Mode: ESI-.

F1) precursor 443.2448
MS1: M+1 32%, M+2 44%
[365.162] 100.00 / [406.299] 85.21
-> Best ion formula, uncertain: C26H35O6-. A better scan would help confirm this. Some main peaks are unassigned, so the spectrum may be mixed. Observed at 9.4 min.

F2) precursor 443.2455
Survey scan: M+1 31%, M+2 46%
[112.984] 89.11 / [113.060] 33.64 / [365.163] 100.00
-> Composition C26H35O6-; not identified further. A better scan would help confirm this. Some main peaks are unassigned, so the spectrum may be mixed. Observed at 9.4 min.

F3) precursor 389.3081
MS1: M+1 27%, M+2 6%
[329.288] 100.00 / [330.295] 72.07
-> Composition C25H41O3-; not identified further. A better scan would help confirm this. Observed at 9.4 min.

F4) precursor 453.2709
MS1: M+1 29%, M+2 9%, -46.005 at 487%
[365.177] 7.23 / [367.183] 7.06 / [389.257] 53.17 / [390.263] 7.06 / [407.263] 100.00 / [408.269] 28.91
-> Best ion formula, uncertain: C21H41O10-. This ion alone may not settle the call. Observed at 9.4 min.

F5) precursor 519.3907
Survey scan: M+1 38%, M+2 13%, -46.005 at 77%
[465.259] 13.31 / [473.359] 17.63 / [473.387] 100.00 = C27H53O6-
-> Best ion formula, uncertain: C28H55O8-. Observed at 9.4 min.

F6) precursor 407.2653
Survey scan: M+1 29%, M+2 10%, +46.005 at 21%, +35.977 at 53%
[389.255] 100.00 = C20H37O7- / [390.257] 27.69 / [407.266] 29.32 = C20H39O8- (precursor)
-> Best ion formula, uncertain: C20H39O8-. A better scan would help confirm this. Observed at 9.4 min.

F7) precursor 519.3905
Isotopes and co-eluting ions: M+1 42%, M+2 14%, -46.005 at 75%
[219.089] 11.46 / [473.383] 100.00 = C27H53O6- / [474.386] 34.38
-> Best ion formula, uncertain: C28H55O8-. A better scan would help confirm this. Observed at 9.5 min.

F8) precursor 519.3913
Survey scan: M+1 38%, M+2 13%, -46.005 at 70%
[473.385] 100.00 = C27H53O6- / [474.386] 48.78 / [475.390] 16.03
-> Composition C28H55O8-; not identified further. A better scan would help confirm this. Observed at 9.5 min.

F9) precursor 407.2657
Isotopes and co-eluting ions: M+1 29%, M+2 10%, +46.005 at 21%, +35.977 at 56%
[389.254] 100.00 = C20H37O7- / [390.256] 36.35 / [407.265] 38.72 = C20H39O8- (precursor)
-> Best ion formula, uncertain: C20H39O8-. A better scan would help confirm this. Observed at 9.5 min.

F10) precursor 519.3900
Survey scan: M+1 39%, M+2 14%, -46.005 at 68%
[473.384] 100.00 = C27H53O6- / [474.387] 27.71 / [475.389] 15.78
-> Best ion formula, uncertain: C28H55O8-. Observed at 9.5 min.

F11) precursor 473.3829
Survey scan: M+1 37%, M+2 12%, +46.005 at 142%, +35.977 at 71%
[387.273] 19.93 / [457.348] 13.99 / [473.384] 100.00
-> Best ion formula, uncertain: C27H53O6-. This ion alone may not settle the call. Observed at 9.5 min.

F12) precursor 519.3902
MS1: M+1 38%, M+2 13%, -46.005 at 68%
[473.383] 100.00 = C27H53O6- / [474.389] 30.03 / [475.391] 20.79
-> Composition C28H55O8-; not identified further. A better scan would help confirm this. Observed at 9.6 min.

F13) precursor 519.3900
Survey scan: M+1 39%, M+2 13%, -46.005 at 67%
[473.385] 100.00 = C27H53O6- / [474.386] 50.63 / [475.390] 15.06
-> Composition C28H55O8-; not identified further. A better scan would help confirm this. Observed at 9.6 min.

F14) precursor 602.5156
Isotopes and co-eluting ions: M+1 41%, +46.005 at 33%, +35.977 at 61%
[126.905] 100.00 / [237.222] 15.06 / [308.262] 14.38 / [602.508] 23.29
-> Best ion formula, uncertain: C38H68NO4-. Some main peaks are unassigned, so the spectrum may be mixed. Observed at 9.6 min.

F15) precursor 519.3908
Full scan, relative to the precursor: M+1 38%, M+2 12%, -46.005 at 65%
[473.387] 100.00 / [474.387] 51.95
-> Best ion formula, uncertain: C28H55O8-. Observed at 9.6 min.

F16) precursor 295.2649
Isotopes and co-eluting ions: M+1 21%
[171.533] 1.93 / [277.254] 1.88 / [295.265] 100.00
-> Best ion formula, uncertain: C19H35O2-. A better scan would help confirm this. Observed at 9.7 min.

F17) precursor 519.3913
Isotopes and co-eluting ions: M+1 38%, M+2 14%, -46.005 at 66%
[473.386] 100.00 = C27H53O6- / [474.388] 32.40
-> Best ion formula, uncertain: C28H55O8-. Observed at 9.7 min.

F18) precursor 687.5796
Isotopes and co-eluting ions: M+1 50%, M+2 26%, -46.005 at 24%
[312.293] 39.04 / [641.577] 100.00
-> Best ion formula, uncertain: C40H79O8-. A better scan would help confirm this. Observed at 9.7 min.

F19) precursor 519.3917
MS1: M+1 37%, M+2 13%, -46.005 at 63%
[473.384] 100.00 = C27H53O6- / [474.388] 26.81 / [475.391] 11.77
-> Best ion formula, uncertain: C28H55O8-. Observed at 9.7 min.

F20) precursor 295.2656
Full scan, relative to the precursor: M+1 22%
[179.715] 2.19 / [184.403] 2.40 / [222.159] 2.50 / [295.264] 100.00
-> Best ion formula, uncertain: C19H35O2-. A better scan would help confirm this. Observed at 9.8 min.

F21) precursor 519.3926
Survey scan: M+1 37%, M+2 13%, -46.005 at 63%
[473.384] 100.00 = C27H53O6- / [474.385] 37.23 / [475.390] 9.86
-> Best ion formula, uncertain: C28H55O8-. Observed at 9.8 min.

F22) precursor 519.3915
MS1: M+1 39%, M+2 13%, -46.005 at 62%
[473.386] 100.00 = C27H53O6- / [474.387] 25.12 / [474.608] 6.12 / [475.380] 10.63
-> Best ion formula, uncertain: C28H55O8-. Observed at 9.8 min.

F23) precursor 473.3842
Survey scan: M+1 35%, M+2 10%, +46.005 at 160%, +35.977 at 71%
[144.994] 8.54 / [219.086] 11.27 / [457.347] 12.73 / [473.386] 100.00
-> Best ion formula, uncertain: C27H53O6-. This ion alone may not settle the call. Observed at 9.8 min.

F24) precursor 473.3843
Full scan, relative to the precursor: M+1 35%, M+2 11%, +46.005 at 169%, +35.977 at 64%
[219.088] 20.76 = C9H15O6- / [387.275] 14.48 = C21H39O6- / [473.385] 100.00 = C27H53O6- (precursor)
-> Best ion formula, uncertain: C27H53O6-. This ion alone may not settle the call. Observed at 9.9 min.

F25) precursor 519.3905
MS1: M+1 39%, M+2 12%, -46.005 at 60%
[473.383] 100.00 = C27H53O6- / [474.387] 29.76 / [475.385] 8.36
-> Best ion formula, uncertain: C28H55O8-. Observed at 9.9 min.

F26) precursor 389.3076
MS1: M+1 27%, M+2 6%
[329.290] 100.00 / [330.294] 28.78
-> Composition C25H41O3-; not identified further. A better scan would help confirm this. Some main peaks are unassigned, so the spectrum may be mixed. Observed at 9.9 min.

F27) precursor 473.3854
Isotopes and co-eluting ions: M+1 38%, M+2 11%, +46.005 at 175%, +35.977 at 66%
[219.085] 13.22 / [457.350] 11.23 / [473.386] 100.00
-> Best ion formula, uncertain: C27H53O6-. This ion alone may not settle the call. Observed at 9.9 min.

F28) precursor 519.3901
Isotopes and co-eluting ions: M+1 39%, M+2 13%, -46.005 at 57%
[473.384] 100.00 = C27H53O6- / [474.390] 53.61 / [475.393] 8.93
-> Best ion formula, uncertain: C28H55O8-. A better scan would help confirm this. Observed at 9.9 min.

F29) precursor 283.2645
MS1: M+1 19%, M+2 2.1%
[137.075] 0.51 / [265.254] 1.39 = C18H33O- / [283.265] 100.00 = C18H35O2- (precursor)
-> Ion C18H35O2-, likely [M-H]- of C18H36O2; structure open. Class: Fatty Acyls. A better scan would help confirm this. Observed at 10.0 min.

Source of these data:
MS platform: Bruker timsTOF
Run type: blank
Project: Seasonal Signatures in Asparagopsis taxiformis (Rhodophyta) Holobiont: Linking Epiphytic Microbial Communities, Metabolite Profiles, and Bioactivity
